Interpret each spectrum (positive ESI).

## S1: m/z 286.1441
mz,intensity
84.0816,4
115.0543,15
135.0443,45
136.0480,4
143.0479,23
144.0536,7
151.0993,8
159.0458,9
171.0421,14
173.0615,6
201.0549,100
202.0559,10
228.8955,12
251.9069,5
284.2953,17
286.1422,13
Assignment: Composition C17H20NO3+; not identified further. Likely class: Benzodioxoles. This scan alone may not settle the call. (p = 0.92). Retention 586 s.
Peak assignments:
  286.1422 C17H20NO3+ (precursor)
  201.0549 C12H9O3+ loss of C5H11N
  135.0443 C8H7O2+ loss of C9H13NO
  115.0543 C9H7+ loss of C8H13NO3
  84.0816 C5H10N+

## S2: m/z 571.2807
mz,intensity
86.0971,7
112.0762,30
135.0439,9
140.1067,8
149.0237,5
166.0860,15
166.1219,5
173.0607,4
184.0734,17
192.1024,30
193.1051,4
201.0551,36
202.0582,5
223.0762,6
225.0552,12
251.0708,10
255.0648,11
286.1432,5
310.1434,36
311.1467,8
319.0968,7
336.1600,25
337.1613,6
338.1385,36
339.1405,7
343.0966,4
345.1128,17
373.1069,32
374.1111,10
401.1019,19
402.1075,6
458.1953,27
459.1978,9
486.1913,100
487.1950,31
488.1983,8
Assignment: Tentatively O=C(C1C=CC(c2ccc3c(c2)OCO3)C(C=Cc2ccc3c(c2)OCO3)C1C(=O)N1CCCCC1)N1CCCCC1 or a related isomer (C34H38N2O6, [M+H]+). Likely class: Benzodioxoles. (p = 0.51). Retention 433 s.
Peak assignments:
  486.1913 C29H28NO6+ loss of C5H11N
  458.1953 C28H28NO5+ loss of C6H11NO
  401.1019 C24H17O6+ loss of C10H22N2
  373.1069 C23H17O5+ loss of C11H22N2O
  345.1128 C22H17O4+
  338.1385 C20H20NO4+
  336.1600 C21H22NO3+
  319.0968 C20H15O4+
  310.1434 C19H20NO3+
  286.1432 C17H20NO3+
  255.0648 C15H11O4+
  251.0708 C16H11O3+
  225.0552 C14H9O3+
  223.0762 C15H11O2+
  201.0551 C12H9O3+
  192.1024 C11H14NO2+
  184.0734 C9H12O4+•
  166.0860 C9H12NO2+
  149.0237 C8H5O3+
  140.1067 C8H14NO+
  135.0439 C8H7O2+
  112.0762 C6H10NO+
  86.0971 C5H12N+
Ranked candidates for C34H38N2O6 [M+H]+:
  O=C(C1C=CC(c2ccc3c(c2)OCO3)C(C=Cc2ccc3c(c2)OCO3)C1C(=O)N1CCCCC1)N1CCCCC1: 0.29
  O=C(C1C=CC(c2ccc3c(c2)OCO3)C(C(=O)N2CCCCC2)C1C=Cc1ccc2c(c1)OCO2)N1CCCCC1: 0.13
  Pipercyclobutanamide A(rel), O=C(C=CC1C(C=Cc2ccc3c(c2)OCO3)C(C(=O)N2CCCCC2)C1c1ccc2c(c1)OCO2)N1CCCCC1: 0.05
  O=C(C=CC1C(c2ccc3c(c2)OCO3)C=CC(C(=O)N2CCCCC2)C1c1ccc2c(c1)OCO2)N1CCCCC1: 0.05
  O=C(C1C(C=Cc2ccc3c(c2)OCO3)C(C=Cc2ccc3c(c2)OCO3)C1C(=O)N1CCCCC1)N1CCCCC1: 0.03
  none of these: 0.45

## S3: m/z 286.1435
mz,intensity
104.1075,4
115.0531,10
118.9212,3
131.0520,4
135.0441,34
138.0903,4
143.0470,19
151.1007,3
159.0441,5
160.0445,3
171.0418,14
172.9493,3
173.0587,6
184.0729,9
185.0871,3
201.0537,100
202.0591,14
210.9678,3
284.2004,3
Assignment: Composition C17H20NO3+; not identified further. May be an in-source fragment. Retention 421 s.

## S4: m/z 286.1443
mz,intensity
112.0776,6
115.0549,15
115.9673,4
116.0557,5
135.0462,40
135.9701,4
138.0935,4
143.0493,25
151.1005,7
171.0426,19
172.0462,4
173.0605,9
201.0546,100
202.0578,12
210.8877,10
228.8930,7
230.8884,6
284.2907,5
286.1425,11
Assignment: Composition C17H20NO3+; not identified further. This scan alone may not settle the call. (p = 0.92). Retention 589 s.
Peak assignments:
  286.1425 C17H20NO3+ (precursor)
  201.0546 C12H9O3+ loss of C5H11N
  173.0605 C11H9O2+ loss of C6H11NO
  143.0493 C10H7O+ loss of C7H13NO2
  115.0549 C9H7+ loss of C8H13NO3

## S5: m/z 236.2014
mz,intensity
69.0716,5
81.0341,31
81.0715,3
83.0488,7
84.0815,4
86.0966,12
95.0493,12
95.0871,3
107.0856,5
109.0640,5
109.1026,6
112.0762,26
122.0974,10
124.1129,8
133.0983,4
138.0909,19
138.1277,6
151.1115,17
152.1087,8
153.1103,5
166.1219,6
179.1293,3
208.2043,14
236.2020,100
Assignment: Probably FA 10:2 amide of piperidine, C15H25NO, as [M+H]+. (p = 0.75). Retention 426 s.
Peak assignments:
  236.2020 C15H26NO+ (precursor)
  151.1115 C10H15O+ loss of C5H11N
  138.1277 C9H16N+ loss of C6H10O
  138.0909 C8H12NO+ loss of C7H14
  124.1129 C8H14N+ loss of C7H12O
  122.0974 C8H12N+ loss of C7H14O
  112.0762 C6H10NO+ loss of C9H16
  109.0640 C7H9O+ loss of C8H17N
  107.0856 C8H11+ loss of C7H15NO
  95.0493 C6H7O+ loss of C9H19N
  86.0966 C5H12N+ loss of C10H14O
  84.0815 C5H10N+ loss of C10H16O
  83.0488 C5H7O+ loss of C10H19N
  81.0341 C5H5O+ loss of C10H21N

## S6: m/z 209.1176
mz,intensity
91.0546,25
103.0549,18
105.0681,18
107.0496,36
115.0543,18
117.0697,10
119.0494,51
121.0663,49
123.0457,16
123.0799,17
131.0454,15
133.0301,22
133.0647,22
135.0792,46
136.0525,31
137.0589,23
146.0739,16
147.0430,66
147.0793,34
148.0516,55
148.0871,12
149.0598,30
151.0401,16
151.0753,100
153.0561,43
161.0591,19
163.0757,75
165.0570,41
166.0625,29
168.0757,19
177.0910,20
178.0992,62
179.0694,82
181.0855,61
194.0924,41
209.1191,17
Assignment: C12H17O3+; most likely C12H16O3 as [M+H]+. No structure assigned. (p = 0.73). Retention 432 s.
Peak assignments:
  209.1191 C12H17O3+ (precursor)
  181.0855 C10H13O3+ loss of C2H4
  178.0992 C11H14O2+•
  177.0910 C11H13O2+ loss of CH4O
  166.0625 C9H10O3+•
  163.0757 C10H11O2+ loss of C2H6O
  161.0591 C10H9O2+ loss of C2H8O
  151.0753 C9H11O2+ loss of C3H6O
  151.0401 C8H7O3+ loss of C4H10
  149.0598 C9H9O2+ loss of C3H8O
  148.0516 C9H8O2+•
  146.0739 C10H10O+•
  136.0525 C8H8O2+•
  133.0647 C9H9O+ loss of C3H8O2
  123.0799 C8H11O+ loss of C4H6O2
  119.0494 C8H7O+ loss of C4H10O2
  117.0697 C9H9+ loss of C3H8O3
  115.0543 C9H7+ loss of C3H10O3
  107.0496 C7H7O+ loss of C5H10O2
  103.0549 C8H7+ loss of C4H10O3
  91.0546 C7H7+ loss of C5H10O3
Ranked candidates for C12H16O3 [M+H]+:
  Isoelemicin, CC=Cc1cc(OC)c(OC)c(OC)c1: 0.37
  alpha-Asarone, CC=Cc1cc(OC)c(OC)cc1OC: 0.17
  none of these: 0.46

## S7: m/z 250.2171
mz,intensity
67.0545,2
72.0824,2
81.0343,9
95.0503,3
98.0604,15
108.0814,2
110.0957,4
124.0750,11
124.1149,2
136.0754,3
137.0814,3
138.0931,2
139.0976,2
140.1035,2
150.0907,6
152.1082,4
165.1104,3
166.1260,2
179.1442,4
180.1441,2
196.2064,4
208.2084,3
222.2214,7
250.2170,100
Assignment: Tentatively the lipid FA 12:2 amide of pyrrolidine (C16H27NO, [M+H]+). This scan alone may not settle the call. (p = 0.65). Retention 446 s.
Peak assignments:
  250.2170 C16H28NO+ (precursor)
  222.2214 C15H28N+ loss of CO
  196.2064 C13H26N+ loss of C3H2O
  179.1442 C12H19O+ loss of C4H9N
  152.1082 C9H14NO+ loss of C7H14
  150.0907 C9H12NO+ loss of C7H16
  136.0754 C8H10NO+ loss of C8H18
  124.0750 C7H10NO+ loss of C9H18
  110.0957 C7H12N+ loss of C9H16O
  108.0814 C7H10N+ loss of C9H18O
  98.0604 C5H8NO+ loss of C11H20
  81.0343 C5H5O+ loss of C11H23N
  67.0545 C5H7+ loss of C11H21NO

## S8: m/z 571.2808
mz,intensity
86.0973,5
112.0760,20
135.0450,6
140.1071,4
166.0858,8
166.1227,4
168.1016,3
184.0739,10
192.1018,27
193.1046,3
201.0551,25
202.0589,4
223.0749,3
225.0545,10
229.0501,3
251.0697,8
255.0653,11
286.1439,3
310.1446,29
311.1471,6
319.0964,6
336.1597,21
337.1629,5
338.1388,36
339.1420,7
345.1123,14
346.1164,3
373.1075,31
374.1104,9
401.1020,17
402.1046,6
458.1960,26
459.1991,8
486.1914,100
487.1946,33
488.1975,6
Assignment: Tentatively O=C(C1C=CC(c2ccc3c(c2)OCO3)C(C=Cc2ccc3c(c2)OCO3)C1C(=O)N1CCCCC1)N1CCCCC1 or a related isomer (C34H38N2O6, [M+H]+). Likely class: Benzodioxoles. (p = 0.51). Retention 432 s.
Peak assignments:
  486.1914 C29H28NO6+ loss of C5H11N
  458.1960 C28H28NO5+ loss of C6H11NO
  401.1020 C24H17O6+ loss of C10H22N2
  373.1075 C23H17O5+ loss of C11H22N2O
  345.1123 C22H17O4+
  338.1388 C20H20NO4+
  336.1597 C21H22NO3+
  319.0964 C20H15O4+
  310.1446 C19H20NO3+
  255.0653 C15H11O4+
  225.0545 C14H9O3+
  201.0551 C12H9O3+
  192.1018 C11H14NO2+
  184.0739 C9H12O4+•
  166.1227 C10H16NO+
  166.0858 C9H12NO2+
  140.1071 C8H14NO+
  135.0450 C8H7O2+
  112.0760 C6H10NO+
  86.0973 C5H12N+
Ranked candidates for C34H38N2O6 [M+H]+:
  O=C(C1C=CC(c2ccc3c(c2)OCO3)C(C=Cc2ccc3c(c2)OCO3)C1C(=O)N1CCCCC1)N1CCCCC1: 0.29
  O=C(C1C=CC(c2ccc3c(c2)OCO3)C(C(=O)N2CCCCC2)C1C=Cc1ccc2c(c1)OCO2)N1CCCCC1: 0.13
  Pipercyclobutanamide A(rel), O=C(C=CC1C(C=Cc2ccc3c(c2)OCO3)C(C(=O)N2CCCCC2)C1c1ccc2c(c1)OCO2)N1CCCCC1: 0.05
  O=C(C=CC1C(c2ccc3c(c2)OCO3)C=CC(C(=O)N2CCCCC2)C1c1ccc2c(c1)OCO2)N1CCCCC1: 0.05
  O=C(C1C(C=Cc2ccc3c(c2)OCO3)C(C=Cc2ccc3c(c2)OCO3)C1C(=O)N1CCCCC1)N1CCCCC1: 0.03
  none of these: 0.45

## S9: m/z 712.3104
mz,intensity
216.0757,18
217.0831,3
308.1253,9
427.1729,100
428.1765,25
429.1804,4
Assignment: Candidate ion formulas, none certain: C39H47NNaO10+ (score 0.43, explains 96%). Retention 367 s.

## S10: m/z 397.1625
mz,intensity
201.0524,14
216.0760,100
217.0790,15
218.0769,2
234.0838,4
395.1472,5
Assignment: Likely C=CCc1cc(OC)c(OC(C)C(O)c2ccc(O)c(OC)c2)c(OC)c1 (C21H26O6, [M+Na]+). (p = 0.78). Retention 376 s.
Peak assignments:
  216.0760 C11H13NaO3+•
  201.0524 C10H10NaO3+ loss of C11H16O3
Ranked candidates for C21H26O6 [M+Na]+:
  C=CCc1cc(OC)c(OC(C)C(O)c2ccc(O)c(OC)c2)c(OC)c1: 0.78
  none of these: 0.22

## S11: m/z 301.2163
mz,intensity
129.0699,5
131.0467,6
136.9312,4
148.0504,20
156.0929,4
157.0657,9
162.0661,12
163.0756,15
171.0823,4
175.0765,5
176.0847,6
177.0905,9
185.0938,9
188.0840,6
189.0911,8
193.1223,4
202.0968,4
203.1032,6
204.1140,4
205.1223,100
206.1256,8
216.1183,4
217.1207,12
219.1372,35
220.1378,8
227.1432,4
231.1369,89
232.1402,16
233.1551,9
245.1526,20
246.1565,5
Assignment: Composition C20H29O2+; not identified further. This scan alone may not settle the call. Retention 450 s.

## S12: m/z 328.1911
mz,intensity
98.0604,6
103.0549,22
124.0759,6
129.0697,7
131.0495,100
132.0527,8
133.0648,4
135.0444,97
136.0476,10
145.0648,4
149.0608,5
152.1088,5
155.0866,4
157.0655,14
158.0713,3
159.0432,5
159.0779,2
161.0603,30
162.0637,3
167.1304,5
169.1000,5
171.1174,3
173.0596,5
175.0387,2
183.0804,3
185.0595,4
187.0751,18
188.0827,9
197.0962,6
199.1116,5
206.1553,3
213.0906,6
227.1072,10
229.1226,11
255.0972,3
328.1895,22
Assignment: Composition C20H26NO3+; not identified further. Likely class: Benzodioxoles. This scan alone may not settle the call. (p = 0.98). Retention 407 s.
Peak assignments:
  328.1895 C20H26NO3+ (precursor)
  229.1226 C15H17O2+ loss of C5H9NO
  227.1072 C15H15O2+ loss of C5H11NO
  213.0906 C14H13O2+ loss of C6H13NO
  199.1116 C14H15O+ loss of C6H11NO2
  197.0962 C14H13O+ loss of C6H13NO2
  187.0751 C12H11O2+ loss of C8H15NO
  185.0595 C12H9O2+ loss of C8H17NO
  173.0596 C11H9O2+ loss of C9H17NO
  161.0603 C10H9O2+ loss of C10H17NO
  157.0655 C11H9O+ loss of C9H17NO2
  149.0608 C9H9O2+ loss of C11H17NO
  135.0444 C8H7O2+ loss of C12H19NO
  133.0648 C9H9O+ loss of C11H17NO2
  131.0495 C9H7O+ loss of C11H19NO2
  129.0697 C10H9+ loss of C10H17NO3
  124.0759 C7H10NO+
  103.0549 C8H7+
  98.0604 C5H8NO+

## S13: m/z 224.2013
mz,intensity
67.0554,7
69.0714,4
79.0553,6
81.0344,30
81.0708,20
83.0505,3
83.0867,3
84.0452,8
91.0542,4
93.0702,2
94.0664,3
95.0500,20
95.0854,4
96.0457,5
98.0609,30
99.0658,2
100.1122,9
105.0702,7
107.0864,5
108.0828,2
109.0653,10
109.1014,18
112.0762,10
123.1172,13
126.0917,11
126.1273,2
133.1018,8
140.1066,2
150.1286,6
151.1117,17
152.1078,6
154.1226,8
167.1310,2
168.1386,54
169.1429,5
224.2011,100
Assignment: Probably FA 10:2 amide of isobutylamine, C14H25NO, as [M+H]+. (p = 0.77). Retention 409 s.
Peak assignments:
  224.2011 C14H26NO+ (precursor)
  168.1386 C10H18NO+ loss of C4H8
  154.1226 C9H16NO+ loss of C5H10
  152.1078 C9H14NO+ loss of C5H12
  151.1117 C10H15O+ loss of C4H11N
  150.1286 C10H16N+ loss of C4H10O
  140.1066 C8H14NO+ loss of C6H12
  126.1273 C8H16N+ loss of C6H10O
  126.0917 C7H12NO+ loss of C7H14
  123.1172 C9H15+ loss of C5H11NO
  112.0762 C6H10NO+ loss of C8H16
  109.1014 C8H13+ loss of C6H13NO
  109.0653 C7H9O+ loss of C7H17N
  107.0864 C8H11+ loss of C6H15NO
  105.0702 C8H9+ loss of C6H17NO
  100.1122 C6H14N+ loss of C8H12O
  98.0609 C5H8NO+ loss of C9H18
  95.0854 C7H11+ loss of C7H15NO
  95.0500 C6H7O+ loss of C8H19N
  93.0702 C7H9+ loss of C7H17NO
  91.0542 C7H7+ loss of C7H19NO
  84.0452 C4H6NO+ loss of C10H20
  81.0708 C6H9+ loss of C8H17NO
  81.0344 C5H5O+ loss of C9H21N
  79.0553 C6H7+ loss of C8H19NO

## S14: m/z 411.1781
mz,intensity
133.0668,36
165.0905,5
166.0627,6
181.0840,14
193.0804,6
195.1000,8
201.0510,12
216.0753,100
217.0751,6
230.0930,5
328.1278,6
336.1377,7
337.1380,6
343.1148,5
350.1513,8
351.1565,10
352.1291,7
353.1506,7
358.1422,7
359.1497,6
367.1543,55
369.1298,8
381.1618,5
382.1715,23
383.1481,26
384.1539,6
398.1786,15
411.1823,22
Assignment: C22H28NaO6+; most likely C22H28O6 as [M+Na]+. No structure assigned. (p = 0.89). Retention 400 s.
Peak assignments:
  411.1823 C22H28NaO6+ (precursor)
  383.1481 C20H24NaO6+ loss of C2H4
  359.1497 C20H23O6+ loss of C2H5Na
  351.1565 C20H24NaO4+ loss of C2H4O2
  343.1148 C17H20NaO6+ loss of C5H8
  216.0753 C11H13NaO3+•
  195.1000 C9H16NaO3+
  181.0840 C8H14NaO3+
  165.0905 C10H13O2+
Ranked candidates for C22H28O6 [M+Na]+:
  C=CCc1cc(OC)c(OC(C)C(O)c2ccc(OC)c(OC)c2)c(OC)c1: 0.20
  C=CCc1cc(OC)c(OC(C)C(OC)c2ccc(O)c(OC)c2)c(OC)c1: 0.07
  none of these: 0.73

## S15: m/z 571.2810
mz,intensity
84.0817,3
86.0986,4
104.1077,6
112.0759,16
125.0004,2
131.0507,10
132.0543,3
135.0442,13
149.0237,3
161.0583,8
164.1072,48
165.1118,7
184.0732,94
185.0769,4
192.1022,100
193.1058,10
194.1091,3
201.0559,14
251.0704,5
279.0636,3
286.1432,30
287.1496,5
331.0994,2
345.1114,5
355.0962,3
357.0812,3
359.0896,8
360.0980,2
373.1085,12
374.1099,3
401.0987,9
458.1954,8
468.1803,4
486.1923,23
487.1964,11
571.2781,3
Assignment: Fragments with one fitting formula: 164.1072 C10H14NO+, 112.0759 C6H10NO+, 104.1077 C5H14NO+. Retention 420 s.

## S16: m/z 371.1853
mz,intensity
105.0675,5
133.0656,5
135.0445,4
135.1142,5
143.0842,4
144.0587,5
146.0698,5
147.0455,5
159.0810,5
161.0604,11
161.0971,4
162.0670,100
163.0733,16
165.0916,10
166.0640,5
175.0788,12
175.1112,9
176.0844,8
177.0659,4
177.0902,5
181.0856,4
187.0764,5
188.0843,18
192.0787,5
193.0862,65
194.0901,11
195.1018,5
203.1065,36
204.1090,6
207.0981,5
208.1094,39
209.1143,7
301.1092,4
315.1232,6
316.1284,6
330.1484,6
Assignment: Composition C22H27O5+; not identified further. This scan alone may not settle the call. (p = 0.96). Retention 386 s.
Peak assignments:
  315.1232 C18H19O5+ loss of C4H8
  208.1094 C12H16O3+•
  203.1065 C13H15O2+ loss of C9H12O3
  195.1018 C11H15O3+ loss of C11H12O2
  193.0862 C11H13O3+ loss of C11H14O2
  188.0843 C12H12O2+•
  187.0764 C12H11O2+ loss of C10H16O3
  181.0856 C10H13O3+ loss of C12H14O2
  175.1112 C12H15O+ loss of C10H12O4
  165.0916 C10H13O2+
  162.0670 C10H10O2+•
  161.0971 C11H13O+
  161.0604 C10H9O2+
  159.0810 C11H11O+
  135.0445 C8H7O2+
  133.0656 C9H9O+
Ranked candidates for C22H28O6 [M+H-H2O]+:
  C=CCc1ccc(OC(C)C(O)c2cc(OC)c(OC)c(OC)c2)c(OC)c1: 0.09
  C=CCc1cc(OC)c(OC(C)C(O)c2ccc(OC)c(OC)c2)c(OC)c1: 0.06
  none of these: 0.85

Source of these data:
Source given for the study: food metagenome
Mass spectrometer: maXis
Sample metadata: extract: ethanol-water (19:1); setting: solid material, frozen; method: C18 reverse phase UHPLC, ESI positive, Bruker maXis impact HD; material: Turkey_or_chicken_sausage; food category: food_source_complex
Title: GFOP - Food - Beverage - Data set 1
Repository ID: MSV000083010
